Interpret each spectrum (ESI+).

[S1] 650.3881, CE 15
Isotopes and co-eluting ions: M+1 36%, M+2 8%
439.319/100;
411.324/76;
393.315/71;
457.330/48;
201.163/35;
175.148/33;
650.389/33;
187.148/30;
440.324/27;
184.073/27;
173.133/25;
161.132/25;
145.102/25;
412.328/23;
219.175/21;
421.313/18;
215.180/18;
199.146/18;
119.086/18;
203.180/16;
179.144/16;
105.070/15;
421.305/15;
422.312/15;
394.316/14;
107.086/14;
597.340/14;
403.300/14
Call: Tentative composition C35H56NO10+. The call may need more than this one scan. tR 12.1 min.

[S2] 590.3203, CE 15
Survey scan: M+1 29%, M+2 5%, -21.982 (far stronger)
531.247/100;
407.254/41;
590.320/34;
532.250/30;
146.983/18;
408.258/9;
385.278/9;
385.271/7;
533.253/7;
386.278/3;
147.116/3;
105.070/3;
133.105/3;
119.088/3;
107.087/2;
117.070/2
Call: Composition C30H50NNaO7P+; not identified further. tR 12.5 min.

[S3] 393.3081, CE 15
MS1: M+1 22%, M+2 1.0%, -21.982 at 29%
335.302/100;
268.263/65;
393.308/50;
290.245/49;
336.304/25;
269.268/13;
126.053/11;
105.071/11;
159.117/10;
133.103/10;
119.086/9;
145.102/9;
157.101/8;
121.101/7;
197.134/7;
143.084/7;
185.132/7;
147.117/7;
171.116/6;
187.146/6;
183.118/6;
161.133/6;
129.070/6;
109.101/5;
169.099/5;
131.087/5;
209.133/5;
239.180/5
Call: Tentative composition C21H42N2NaO3+. (p = 0.51). tR 12.1 min.
Annotated peaks: 105.071 C8H9+ | 109.101 C8H13+ | 119.086 C9H11+ | 121.101 C9H13+ | 126.053 C4H9NNaO2+ | 129.070 C10H9+ | 131.087 C10H11+ | 145.102 C11H13+ | 147.117 C11H15+ | 157.101 C12H13+ | 159.117 C12H15+ | 161.133 C12H17+ | 183.118 C14H15+ | 197.134 C15H17+ | 268.263 C17H34NO+ | 290.245 C17H33NNaO+ | 393.308 C21H42N2NaO3+ precursor
Candidates for C21H42N2O3 [M+Na]+, with the chance of each: Myristamidopropyl betaine, CCCCCCCCCCCCCC(=O)NCCC[N+](C)(C)CC(=O)[O-] 0.48 | none of these 0.52

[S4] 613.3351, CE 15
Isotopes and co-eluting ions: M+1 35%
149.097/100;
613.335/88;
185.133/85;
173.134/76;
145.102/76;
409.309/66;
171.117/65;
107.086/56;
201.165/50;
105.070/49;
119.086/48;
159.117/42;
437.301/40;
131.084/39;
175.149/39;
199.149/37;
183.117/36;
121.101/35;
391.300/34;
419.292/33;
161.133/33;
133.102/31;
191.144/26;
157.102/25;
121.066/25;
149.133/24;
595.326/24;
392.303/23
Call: Losses from the precursor: H2O to 595.326. Low-mass fragments fit 173.134 C13H17+, 171.117 C13H15+, 161.133 C12H17+, 159.117 C12H15+, 149.133 C11H17+, 149.097 C10H13O+, 145.102 C11H13+, 133.102 C10H13+, 121.101 C9H13+, 121.066 C8H9O+, 119.086 C9H11+, 107.086 C8H11+, 105.070 C8H9+. tR 12.0 min.

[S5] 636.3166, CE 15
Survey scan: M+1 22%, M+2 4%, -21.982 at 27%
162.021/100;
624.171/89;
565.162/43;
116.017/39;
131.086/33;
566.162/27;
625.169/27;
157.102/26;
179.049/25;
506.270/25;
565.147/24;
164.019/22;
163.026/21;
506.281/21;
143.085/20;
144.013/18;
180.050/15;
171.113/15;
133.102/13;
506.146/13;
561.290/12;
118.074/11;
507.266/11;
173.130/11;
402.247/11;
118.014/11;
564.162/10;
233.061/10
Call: Losses from the precursor: C2H5NO2 to 561.290. Low-mass fragments fit 171.113 C8H15N2O2+, 157.102 C12H13+, 133.102 C10H13+, 131.086 C10H11+. tR 12.0 min.

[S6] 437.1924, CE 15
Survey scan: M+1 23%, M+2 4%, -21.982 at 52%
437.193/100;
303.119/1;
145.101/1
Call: Tentative composition C24H30NaO6+. This scan alone may not settle the call. tR 12.0 min.

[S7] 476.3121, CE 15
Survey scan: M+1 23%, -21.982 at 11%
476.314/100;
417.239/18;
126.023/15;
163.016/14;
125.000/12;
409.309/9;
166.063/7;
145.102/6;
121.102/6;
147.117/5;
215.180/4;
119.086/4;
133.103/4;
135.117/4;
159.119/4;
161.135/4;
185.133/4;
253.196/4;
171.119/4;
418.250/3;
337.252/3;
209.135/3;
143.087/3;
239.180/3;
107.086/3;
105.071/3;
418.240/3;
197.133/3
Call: Tentative composition C24H47NO6P+. (p = 0.67). tR 12.4 min.
Annotated peaks: 105.071 C8H9+ | 107.086 C8H11+ | 119.086 C9H11+ | 121.102 C9H13+ | 125.000 C2H6O4P+ | 135.117 C10H15+ | 143.087 C11H11+ | 145.102 C11H13+ | 147.117 C11H15+ | 163.016 C5H8O4P+ | 166.063 C5H13NO3P+ | 185.133 C14H17+ | 197.133 C15H17+ | 215.180 C16H23+ | 239.180 C18H23+ | 253.196 C19H25+ | 337.252 C17H38O4P+ | 409.309 C21H46O5P+ | 476.314 C24H47NO6P+ precursor

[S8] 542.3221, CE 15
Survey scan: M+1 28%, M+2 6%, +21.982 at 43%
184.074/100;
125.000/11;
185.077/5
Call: Probably LPC 20:5, C28H48NO7P, as [M+H]+. (p = 0.84). tR 12.2 min.
Annotated peaks: 125.000 C2H6O4P+ | 184.074 C5H15NO4P+

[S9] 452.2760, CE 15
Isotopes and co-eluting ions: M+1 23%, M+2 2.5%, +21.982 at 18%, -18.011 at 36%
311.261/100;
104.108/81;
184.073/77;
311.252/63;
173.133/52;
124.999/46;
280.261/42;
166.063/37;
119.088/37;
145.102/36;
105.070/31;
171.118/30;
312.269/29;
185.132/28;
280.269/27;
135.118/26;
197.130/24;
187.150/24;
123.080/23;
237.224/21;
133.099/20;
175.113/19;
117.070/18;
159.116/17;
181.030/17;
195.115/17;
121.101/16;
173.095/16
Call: Composition C21H43NO7P+; not identified further. Class: Glycerophospholipids. This scan alone may not settle the call. (p = 0.97). tR 12.4 min.
Annotated peaks: 104.108 C5H14NO+ | 105.070 C8H9+ | 117.070 C9H9+ | 121.101 C9H13+ | 124.999 C2H6O4P+ | 135.118 C10H15+ | 145.102 C11H13+ | 166.063 C5H13NO3P+ | 173.133 C13H17+ | 175.113 C12H15O+ | 184.073 C9H12O4+• | 185.132 C14H17+ | 195.115 C8H20O3P+ | 197.130 C8H22O3P+

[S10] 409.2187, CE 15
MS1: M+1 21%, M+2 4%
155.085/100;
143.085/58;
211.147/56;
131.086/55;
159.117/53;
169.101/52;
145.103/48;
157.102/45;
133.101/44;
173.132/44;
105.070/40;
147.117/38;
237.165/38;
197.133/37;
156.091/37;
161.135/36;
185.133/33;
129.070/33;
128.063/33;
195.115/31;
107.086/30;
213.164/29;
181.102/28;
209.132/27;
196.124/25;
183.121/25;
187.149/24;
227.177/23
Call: Tentative composition C20H34NaO7+. This scan alone may not settle the call. (p = 0.71). tR 12.1 min.
Annotated peaks: 105.070 C8H9+ | 107.086 C8H11+ | 128.063 C10H8+• | 129.070 C10H9+ | 131.086 C10H11+ | 133.101 C10H13+ | 143.085 C11H11+ | 147.117 C11H15+ | 157.102 C12H13+ | 159.117 C12H15+ | 169.101 C13H13+ | 173.132 C13H17+ | 181.102 C14H13+ | 185.133 C14H17+ | 187.149 C14H19+ | 197.133 C15H17+ | 209.132 C16H17+ | 213.164 C16H21+ | 237.165 C18H21+

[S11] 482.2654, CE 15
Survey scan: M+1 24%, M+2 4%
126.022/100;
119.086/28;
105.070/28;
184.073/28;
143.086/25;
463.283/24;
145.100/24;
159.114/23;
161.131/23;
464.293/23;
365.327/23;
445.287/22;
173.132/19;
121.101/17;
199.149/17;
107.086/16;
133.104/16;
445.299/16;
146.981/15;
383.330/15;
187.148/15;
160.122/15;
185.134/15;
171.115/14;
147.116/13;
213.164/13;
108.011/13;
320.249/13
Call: Tentative composition C25H41NO6P+. This ion alone may not settle the call. tR 12.3 min.

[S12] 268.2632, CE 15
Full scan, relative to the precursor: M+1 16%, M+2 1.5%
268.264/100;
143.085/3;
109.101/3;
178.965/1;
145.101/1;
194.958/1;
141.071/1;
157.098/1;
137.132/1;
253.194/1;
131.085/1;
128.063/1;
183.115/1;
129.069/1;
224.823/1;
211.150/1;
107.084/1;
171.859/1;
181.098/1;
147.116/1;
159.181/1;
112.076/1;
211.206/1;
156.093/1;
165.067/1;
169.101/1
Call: Composition C17H34NO+; not identified further. This scan alone may not settle the call. tR 12.1 min.

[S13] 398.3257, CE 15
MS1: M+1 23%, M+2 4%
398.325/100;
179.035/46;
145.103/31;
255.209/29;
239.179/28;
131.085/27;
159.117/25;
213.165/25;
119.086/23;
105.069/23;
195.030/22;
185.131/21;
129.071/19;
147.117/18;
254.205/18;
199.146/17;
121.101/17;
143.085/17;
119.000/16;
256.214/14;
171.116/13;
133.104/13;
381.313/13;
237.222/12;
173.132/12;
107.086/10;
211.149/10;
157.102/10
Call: Low-mass fragments fit 173.132 C13H17+, 159.117 C12H15+, 157.102 C12H13+, 147.117 C11H15+, 129.071 C10H9+, 121.101 C9H13+, 119.086 C9H11+, 107.086 C8H11+. tR 12.2 min.

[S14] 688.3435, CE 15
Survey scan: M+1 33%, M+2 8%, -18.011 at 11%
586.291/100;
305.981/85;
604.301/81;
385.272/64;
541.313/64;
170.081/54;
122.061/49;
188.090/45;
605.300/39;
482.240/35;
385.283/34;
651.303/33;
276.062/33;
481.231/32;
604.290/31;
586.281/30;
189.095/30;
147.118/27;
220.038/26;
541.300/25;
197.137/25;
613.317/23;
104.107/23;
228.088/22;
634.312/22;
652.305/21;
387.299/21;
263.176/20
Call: [M+H]+ of C33H54NO12P; a weak lead is CCC=CCC=CCC=CCC=CCC=CCC=CCCC(=O)OC(CO)COP(=O)(O)OCCNCC1(O)OCC(O)C(O)C1O or something close to it. This scan alone may not settle the call. (p = 0.50). tR 12.4 min.
Annotated peaks: 104.107 C5H14NO+ | 122.061 C7H8NO+ | 147.118 C11H15+ | 170.081 C8H12NO3+ | 220.038 C7H11NO5P+ | 228.088 C10H14NO5+ | 385.272 C18H42O6P+ | 482.240 C24H36NO9+ | 541.313 C25H50O10P+ | 586.281 C28H45NO10P+ | 586.291 C29H47O10P+• | 604.290 C28H47NO11P+ | 604.301 C29H49O11P+• | 613.317 C31H50O10P+ | 634.312 C30H51O12P+• | 652.305 C33H49O11P+•
Candidates for C33H54NO12P [M+H]+, with the chance of each: CCC=CCC=CCC=CCC=CCC=CCC=CCCC(=O)OC(CO)COP(=O)(O)OCCNCC1(O)OCC(O)C(O)C1O 0.27 | CCC=CCC=CCC=CCC=CCC=CCC=CCCC(=O)OCC(O)COP(=O)(O)OCCNCC1(O)OCC(O)C(O)C1O 0.24 | none of these 0.49

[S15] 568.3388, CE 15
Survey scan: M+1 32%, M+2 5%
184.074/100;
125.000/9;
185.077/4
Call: Probably LPC 22:6, C30H50NO7P, as [M+H]+. (p = 0.83). tR 12.4 min.
Annotated peaks: 125.000 C2H6O4P+ | 184.074 C5H15NO4P+

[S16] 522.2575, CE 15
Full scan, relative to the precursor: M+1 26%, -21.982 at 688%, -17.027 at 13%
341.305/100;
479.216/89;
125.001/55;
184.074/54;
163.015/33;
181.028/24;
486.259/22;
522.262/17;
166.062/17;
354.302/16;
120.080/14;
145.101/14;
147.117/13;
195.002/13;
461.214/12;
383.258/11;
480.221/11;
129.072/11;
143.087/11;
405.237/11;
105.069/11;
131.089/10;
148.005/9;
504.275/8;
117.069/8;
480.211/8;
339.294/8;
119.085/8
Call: Probably LPE 20:5, C25H42NO7P, as [M+Na]+. This ion alone may not settle the call. (p = 0.72). tR 12.3 min.
Annotated peaks: 117.069 C9H9+ | 119.085 C9H11+ | 120.080 C6H11NNa+ | 143.087 C11H11+ | 145.101 C11H13+ | 147.117 C11H15+ | 163.015 C3H9NaO4P+ | 341.305 C21H41O3+ | 354.302 C21H40NO3+ | 480.211 C22H36NNaO7P+ | 522.262 C25H42NNaO7P+ precursor

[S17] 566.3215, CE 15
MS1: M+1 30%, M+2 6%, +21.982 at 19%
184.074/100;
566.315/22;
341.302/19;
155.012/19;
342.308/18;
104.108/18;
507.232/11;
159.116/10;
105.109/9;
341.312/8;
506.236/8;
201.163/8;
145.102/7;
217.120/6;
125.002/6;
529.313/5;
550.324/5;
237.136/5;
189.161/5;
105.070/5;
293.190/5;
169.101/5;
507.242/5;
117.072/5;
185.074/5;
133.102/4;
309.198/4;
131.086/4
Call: Low-mass fragments fit 169.101 C13H13+, 145.102 C11H13+, 105.070 C8H9+, 104.108 C5H14NO+. tR 12.3 min.

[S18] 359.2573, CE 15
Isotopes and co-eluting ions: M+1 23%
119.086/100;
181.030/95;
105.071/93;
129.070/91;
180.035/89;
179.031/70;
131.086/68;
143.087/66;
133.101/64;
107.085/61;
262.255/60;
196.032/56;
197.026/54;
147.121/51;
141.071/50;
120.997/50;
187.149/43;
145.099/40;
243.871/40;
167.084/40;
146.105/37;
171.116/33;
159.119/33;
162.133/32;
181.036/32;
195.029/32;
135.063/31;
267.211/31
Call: Tentative composition C23H35O3+. May be an in-source fragment. Some main peaks are unassigned, so the spectrum may be mixed. tR 12.2 min.

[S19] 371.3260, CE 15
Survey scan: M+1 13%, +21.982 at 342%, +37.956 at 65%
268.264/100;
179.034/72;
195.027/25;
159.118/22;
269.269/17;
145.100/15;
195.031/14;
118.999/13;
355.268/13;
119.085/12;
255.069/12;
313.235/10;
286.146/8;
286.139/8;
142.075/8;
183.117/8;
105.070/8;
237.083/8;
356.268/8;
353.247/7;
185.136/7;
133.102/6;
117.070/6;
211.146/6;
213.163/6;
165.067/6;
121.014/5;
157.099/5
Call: Tentative composition C21H43N2O3+. This scan alone may not settle the call. tR 12.1 min.

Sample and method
Acquired on: Waters SYNAPT G2-S
